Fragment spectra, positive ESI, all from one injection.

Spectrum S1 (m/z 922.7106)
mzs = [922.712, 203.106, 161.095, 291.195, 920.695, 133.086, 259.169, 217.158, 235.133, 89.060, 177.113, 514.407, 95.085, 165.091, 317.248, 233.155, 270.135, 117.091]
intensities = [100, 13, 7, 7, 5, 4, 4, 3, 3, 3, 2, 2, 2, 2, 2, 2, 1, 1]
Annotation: Fragments with one fitting formula: 117.091 C6H13O2+, 95.085 C7H11+, 89.060 C4H9O2+. Retention 10.5 min.

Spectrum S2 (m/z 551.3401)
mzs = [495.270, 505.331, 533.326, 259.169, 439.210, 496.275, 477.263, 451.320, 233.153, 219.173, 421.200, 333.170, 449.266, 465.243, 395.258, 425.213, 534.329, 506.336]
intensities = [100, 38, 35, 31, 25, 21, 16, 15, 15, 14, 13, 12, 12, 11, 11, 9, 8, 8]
assignment = ["", "C33H45O4+ loss of CH2O2", "C34H45O5+ loss of H2O", "C17H23O2+", "C26H31O6+ loss of C8H16", "", "C30H37O5+ loss of C4H10O", "C30H43O3+ loss of C4H4O3", "C15H21O2+", "C15H23O+", "C26H29O5+ loss of C8H18O", "C19H25O5+", "C29H37O4+ loss of C5H10O2", "", "C26H35O3+ loss of C8H12O3", "", "", ""]
Annotation: Likely formula C34H46O6 ([M+H]+, ion C34H47O6+). Retention 10.6 min.

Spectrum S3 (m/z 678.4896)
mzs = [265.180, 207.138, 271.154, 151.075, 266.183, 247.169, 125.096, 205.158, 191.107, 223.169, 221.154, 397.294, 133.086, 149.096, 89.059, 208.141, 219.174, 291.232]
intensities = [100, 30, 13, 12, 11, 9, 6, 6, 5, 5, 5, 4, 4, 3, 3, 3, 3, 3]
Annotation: Fragments with one fitting formula: 125.096 C8H13O+. Formula candidates: C36H73NO6PS+ (score 0.09, explains 100%). Retention 10.6 min.

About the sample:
Organism or sample type: Ostreopsis
Acquired on: LTQ Orbitrap Elite
Extract: PPL solid phase extraction at pH 2
Material: culture supernatant
Method: HCD 25 fragmentation
Data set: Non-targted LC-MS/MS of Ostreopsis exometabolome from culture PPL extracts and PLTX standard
